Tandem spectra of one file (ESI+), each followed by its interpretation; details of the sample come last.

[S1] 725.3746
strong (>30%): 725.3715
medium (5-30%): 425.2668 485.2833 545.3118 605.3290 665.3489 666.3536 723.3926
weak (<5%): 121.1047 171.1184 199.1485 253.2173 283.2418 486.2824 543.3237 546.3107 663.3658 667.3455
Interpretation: Ion formula probably C35H58NaO14+. This scan alone may not settle the call. (p = 0.81). It comes off at 393 s.
Peaks:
- 199.1485 C15H19+
- 253.2173 C16H29O2+
- 283.2418 C21H31+
- 425.2668 C25H38NaO4+
- 485.2833 C27H42NaO6+
- 486.2824 C25H42O9+•
- 663.3658 C34H56NaO11+ loss of CH2O3
- 665.3489 C33H54NaO12+ loss of C2H4O2
- 725.3715 C35H58NaO14+ (precursor)

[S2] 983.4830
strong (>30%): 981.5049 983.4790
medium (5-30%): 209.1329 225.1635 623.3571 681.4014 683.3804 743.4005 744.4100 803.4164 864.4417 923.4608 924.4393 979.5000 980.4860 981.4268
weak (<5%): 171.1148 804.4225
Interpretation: Ion formula probably C47H76NaO20+. (p = 0.58). It comes off at 393 s.
Peaks:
- 209.1329 C16H17+
- 225.1635 C17H21+
- 803.4164 C41H64NaO14+
- 864.4417 C43H69NaO16+•
- 983.4790 C47H76NaO20+ (precursor)

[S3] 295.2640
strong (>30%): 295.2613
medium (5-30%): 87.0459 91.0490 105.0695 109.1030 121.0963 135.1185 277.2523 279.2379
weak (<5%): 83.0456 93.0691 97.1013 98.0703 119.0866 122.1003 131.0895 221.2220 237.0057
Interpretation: The ion is C19H35O2+. This scan alone may not settle the call. It comes off at 393 s.

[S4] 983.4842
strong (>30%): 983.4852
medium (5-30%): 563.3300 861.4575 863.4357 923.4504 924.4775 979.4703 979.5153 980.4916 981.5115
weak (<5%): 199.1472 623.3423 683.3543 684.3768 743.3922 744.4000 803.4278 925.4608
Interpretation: Ion formula probably C47H76NaO20+. This scan alone may not settle the call. It comes off at 394 s.

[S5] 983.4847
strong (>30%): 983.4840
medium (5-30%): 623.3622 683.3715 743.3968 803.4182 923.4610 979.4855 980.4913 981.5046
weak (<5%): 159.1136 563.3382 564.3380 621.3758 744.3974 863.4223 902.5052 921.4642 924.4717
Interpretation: Ion formula probably C47H76NaO20+. This scan alone may not settle the call. (p = 0.71). It comes off at 394 s.
Peaks:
- 564.3380 C33H49NaO6+•
- 621.3758 C36H54NaO7+
- 743.3968 C39H60NaO12+
- 803.4182 C41H64NaO14+
- 983.4840 C47H76NaO20+ (precursor)

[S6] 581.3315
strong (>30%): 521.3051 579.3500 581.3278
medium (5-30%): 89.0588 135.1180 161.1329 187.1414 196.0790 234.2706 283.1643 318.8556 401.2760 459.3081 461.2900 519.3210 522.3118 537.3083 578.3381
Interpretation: Ion formula probably C31H49O10+. This scan alone may not settle the call. It comes off at 394 s.

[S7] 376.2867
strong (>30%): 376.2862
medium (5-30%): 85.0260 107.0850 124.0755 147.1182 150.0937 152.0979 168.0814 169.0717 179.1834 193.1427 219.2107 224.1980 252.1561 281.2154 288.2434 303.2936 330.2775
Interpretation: Ion formula probably C23H38NO3+. This scan alone may not settle the call. It comes off at 394 s.

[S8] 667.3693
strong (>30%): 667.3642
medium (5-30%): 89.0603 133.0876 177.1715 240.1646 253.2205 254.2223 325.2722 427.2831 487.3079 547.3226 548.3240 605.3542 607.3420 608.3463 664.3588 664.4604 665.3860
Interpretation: Mass differences fit C6H12O6 to 487.3079. Fragments with one fitting formula: 89.0603 C4H9O2+. Commonly read as 89.0603 (polyethylene glycol unit), though other structures fit. It comes off at 395 s.

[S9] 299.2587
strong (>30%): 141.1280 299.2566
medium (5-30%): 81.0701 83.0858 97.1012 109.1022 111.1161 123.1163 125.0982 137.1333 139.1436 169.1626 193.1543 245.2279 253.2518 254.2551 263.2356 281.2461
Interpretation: Ion C18H35O3+, likely [M+H]+ of C18H34O3; structure open. (p = 0.87). It comes off at 395 s.
Peaks:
- 81.0701 C6H9+
- 83.0858 C6H11+
- 97.1012 C7H13+
- 111.1161 C8H15+
- 123.1163 C9H15+
- 141.1280 C9H17O+
- 253.2518 C17H33O+ loss of CH2O2
- 263.2356 C18H31O+ loss of 2 H2O
- 281.2461 C18H33O2+ loss of H2O
- 299.2566 C18H35O3+ (precursor)
Structure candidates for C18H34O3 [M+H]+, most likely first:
- 0.26 10-Oxooctadecanoic acid, CCCCCCCCC(=O)CCCCCCCCC(=O)O
- 0.05 FA 18:1+1O, CCCCCCCCC1OC1CCCCCCCC(=O)O
- 0.69 not listed

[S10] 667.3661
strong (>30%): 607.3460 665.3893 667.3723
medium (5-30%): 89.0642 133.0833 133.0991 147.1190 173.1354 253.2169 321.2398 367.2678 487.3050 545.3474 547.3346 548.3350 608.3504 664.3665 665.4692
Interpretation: Mass differences fit C2H4O2 to 607.3460, C6H12O6 to 487.3050. It comes off at 395 s.

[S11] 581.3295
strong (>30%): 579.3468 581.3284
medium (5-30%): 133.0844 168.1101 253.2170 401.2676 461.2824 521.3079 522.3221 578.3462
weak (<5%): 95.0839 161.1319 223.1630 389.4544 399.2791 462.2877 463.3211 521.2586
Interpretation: Ion formula probably C31H49O10+. This scan alone may not settle the call. It comes off at 395 s.

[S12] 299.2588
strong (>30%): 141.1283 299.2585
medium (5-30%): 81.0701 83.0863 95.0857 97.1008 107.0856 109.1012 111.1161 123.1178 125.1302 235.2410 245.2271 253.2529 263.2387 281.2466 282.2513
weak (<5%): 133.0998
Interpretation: Ion C18H35O3+, likely [M+H]+ of C18H34O3; structure open. (p = 0.89). It comes off at 396 s.
Peaks:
- 81.0701 C6H9+
- 83.0863 C6H11+
- 95.0857 C7H11+
- 97.1008 C7H13+
- 107.0856 C8H11+
- 109.1012 C8H13+
- 111.1161 C8H15+
- 235.2410 C17H31+ loss of CH2O2 + H2O
- 245.2271 C18H29+ loss of 3 H2O
- 253.2529 C17H33O+ loss of CH2O2
- 281.2466 C18H33O2+ loss of H2O
- 299.2585 C18H35O3+ (precursor)
Structure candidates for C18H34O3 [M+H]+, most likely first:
- 0.26 10-Oxooctadecanoic acid, CCCCCCCCC(=O)CCCCCCCCC(=O)O
- 0.05 FA 18:1+1O, CCCCCCCCC1OC1CCCCCCCC(=O)O
- 0.69 not listed

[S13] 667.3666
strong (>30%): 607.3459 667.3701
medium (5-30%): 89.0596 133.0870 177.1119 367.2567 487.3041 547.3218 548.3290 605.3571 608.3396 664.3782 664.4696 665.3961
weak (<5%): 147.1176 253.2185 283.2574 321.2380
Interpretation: Mass differences fit C2H4O2 to 607.3459, C6H12O6 to 487.3041. Fragments with one fitting formula: 89.0596 C4H9O2+. Commonly read as 89.0596 (polyethylene glycol unit), though other structures fit. It comes off at 396 s.

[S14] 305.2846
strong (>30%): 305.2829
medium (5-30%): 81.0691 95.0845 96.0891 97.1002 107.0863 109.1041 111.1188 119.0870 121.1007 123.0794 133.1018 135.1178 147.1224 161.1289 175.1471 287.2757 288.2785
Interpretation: The ion is C21H37O+. This scan alone may not settle the call. It comes off at 398 s.

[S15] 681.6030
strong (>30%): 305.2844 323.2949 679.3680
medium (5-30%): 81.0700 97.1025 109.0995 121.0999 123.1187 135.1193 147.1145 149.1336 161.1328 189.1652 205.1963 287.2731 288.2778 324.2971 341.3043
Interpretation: The ion is C42H81O6+. This scan alone may not settle the call. (p = 0.95). It comes off at 398 s.
Peaks:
- 81.0700 C6H9+
- 121.0999 C9H13+
- 161.1328 C12H17+
- 287.2731 C21H35+
- 305.2844 C21H37O+
- 323.2949 C21H39O2+
- 341.3043 C21H41O3+

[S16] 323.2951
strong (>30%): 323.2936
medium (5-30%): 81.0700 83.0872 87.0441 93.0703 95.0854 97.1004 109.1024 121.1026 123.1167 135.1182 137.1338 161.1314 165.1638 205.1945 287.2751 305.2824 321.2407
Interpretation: The ion is C21H39O2+. (p = 0.99). It comes off at 398 s.
Peaks:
- 81.0700 C6H9+
- 87.0441 C4H7O2+
- 93.0703 C7H9+
- 95.0854 C7H11+
- 97.1004 C7H13+
- 123.1167 C9H15+
- 161.1314 C12H17+
- 165.1638 C12H21+
- 205.1945 C15H25+
- 305.2824 C21H37O+ loss of H2O
- 323.2936 C21H39O2+ (precursor)

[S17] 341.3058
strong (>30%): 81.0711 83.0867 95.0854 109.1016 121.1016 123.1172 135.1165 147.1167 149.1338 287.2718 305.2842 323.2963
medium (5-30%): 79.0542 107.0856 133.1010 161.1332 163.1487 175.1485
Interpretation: Ion C21H41O3+, likely [M+H]+ of C21H40O3; structure open. (p = 0.98). It comes off at 399 s.
Peaks:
- 79.0542 C6H7+
- 95.0854 C7H11+
- 107.0856 C8H11+
- 109.1016 C8H13+
- 121.1016 C9H13+
- 123.1172 C9H15+
- 133.1010 C10H13+
- 135.1165 C10H15+
- 147.1167 C11H15+
- 161.1332 C12H17+
- 163.1487 C12H19+
- 175.1485 C13H19+
- 287.2718 C21H35+ loss of 3 H2O
- 305.2842 C21H37O+ loss of 2 H2O
Structure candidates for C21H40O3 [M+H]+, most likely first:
- 0.27 henicosa-12,15-diene-1,2,4-triol, CCCCCC=CCC=CCCCCCCCC(O)CC(O)CO
- 0.05 henicosa-12,15-diene-1,2,3-triol, CCCCCC=CCC=CCCCCCCCCC(O)C(O)CO
- 0.68 not listed

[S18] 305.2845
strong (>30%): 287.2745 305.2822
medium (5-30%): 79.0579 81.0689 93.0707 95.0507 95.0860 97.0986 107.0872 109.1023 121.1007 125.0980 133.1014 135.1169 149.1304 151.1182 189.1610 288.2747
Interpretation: The ion is C21H37O+. This scan alone may not settle the call. (p = 0.96). It comes off at 399 s.
Peaks:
- 81.0689 C6H9+
- 93.0707 C7H9+
- 95.0860 C7H11+
- 121.1007 C9H13+
- 133.1014 C10H13+
- 135.1169 C10H15+
- 287.2745 C21H35+ loss of H2O
- 305.2822 C21H37O+ (precursor)

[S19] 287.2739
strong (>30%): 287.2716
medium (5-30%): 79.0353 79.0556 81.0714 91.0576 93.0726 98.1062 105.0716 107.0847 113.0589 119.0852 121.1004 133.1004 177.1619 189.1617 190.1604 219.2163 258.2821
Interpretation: Ion formula probably C21H35+. This scan alone may not settle the call. It comes off at 399 s.

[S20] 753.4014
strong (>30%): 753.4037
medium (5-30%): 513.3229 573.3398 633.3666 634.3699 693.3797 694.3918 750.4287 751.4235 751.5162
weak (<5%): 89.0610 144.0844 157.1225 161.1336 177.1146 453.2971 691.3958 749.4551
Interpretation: Mass differences fit C2H4O2 to 693.3797, C6H12O6 to 573.3398. Fragments with one fitting formula: 157.1225 C9H17O2+. It comes off at 399 s.

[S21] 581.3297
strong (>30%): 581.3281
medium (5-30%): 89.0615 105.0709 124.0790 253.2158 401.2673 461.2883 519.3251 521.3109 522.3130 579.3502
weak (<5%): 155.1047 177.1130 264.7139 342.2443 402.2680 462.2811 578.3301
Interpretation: Ion formula probably C31H49O10+. This scan alone may not settle the call. (p = 0.69). It comes off at 399 s.
Peaks:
- 253.2158 C16H29O2+
- 401.2673 C25H37O4+
- 461.2883 C27H41O6+
- 521.3109 C29H45O8+ loss of C2H4O2
- 581.3281 C31H49O10+ (precursor)

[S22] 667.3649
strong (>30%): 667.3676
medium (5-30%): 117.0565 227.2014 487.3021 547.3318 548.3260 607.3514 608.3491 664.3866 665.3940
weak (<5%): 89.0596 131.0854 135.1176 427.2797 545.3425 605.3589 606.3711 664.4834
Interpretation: Mass differences fit C6H12O6 to 487.3021. Fragments with one fitting formula: 135.1176 C10H15+, 131.0854 C10H11+, 89.0596 C4H9O2+. It comes off at 400 s.

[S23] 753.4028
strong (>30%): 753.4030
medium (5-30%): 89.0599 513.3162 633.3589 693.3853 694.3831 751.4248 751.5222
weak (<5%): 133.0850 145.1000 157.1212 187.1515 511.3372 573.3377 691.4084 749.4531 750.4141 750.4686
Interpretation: Mass differences fit C6H12O6 to 573.3377. Fragments with one fitting formula: 89.0599 C4H9O2+. Commonly read as 89.0599 (polyethylene glycol unit), though other structures fit. It comes off at 400 s.

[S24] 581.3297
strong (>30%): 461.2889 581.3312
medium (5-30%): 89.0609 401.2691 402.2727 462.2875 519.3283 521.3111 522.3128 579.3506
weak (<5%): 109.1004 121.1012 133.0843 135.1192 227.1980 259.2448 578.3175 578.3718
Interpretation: Ion formula probably C31H49O10+. This scan alone may not settle the call. (p = 0.65). It comes off at 400 s.
Peaks:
- 109.1004 C8H13+
- 121.1012 C9H13+
- 401.2691 C25H37O4+
- 461.2889 C27H41O6+
- 519.3283 C30H47O7+ loss of CH2O3
- 521.3111 C29H45O8+ loss of C2H4O2
- 581.3312 C31H49O10+ (precursor)

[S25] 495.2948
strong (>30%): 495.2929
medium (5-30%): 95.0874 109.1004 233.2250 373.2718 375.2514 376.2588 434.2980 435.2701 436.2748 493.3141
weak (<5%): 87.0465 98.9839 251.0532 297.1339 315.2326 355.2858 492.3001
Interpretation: Ion C25H44NaO8+, likely [M+Na]+ of C25H44O8; structure open. This scan alone may not settle the call. (p = 0.86). It comes off at 400 s.
Peaks:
- 109.1004 C8H13+
- 233.2250 C17H29+
- 297.1339 C15H21O6+
- 355.2858 C21H39O4+
- 435.2701 C23H40NaO6+ loss of C2H4O2
- 495.2929 C25H44NaO8+ (precursor)

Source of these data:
Organism: Homo sapiens
MS platform: maXis
Study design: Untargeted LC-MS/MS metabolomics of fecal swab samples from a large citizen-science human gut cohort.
Clinical group: healthy
Extract: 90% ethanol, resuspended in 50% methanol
Material: feces
Data set: AmericanGut3K dataset
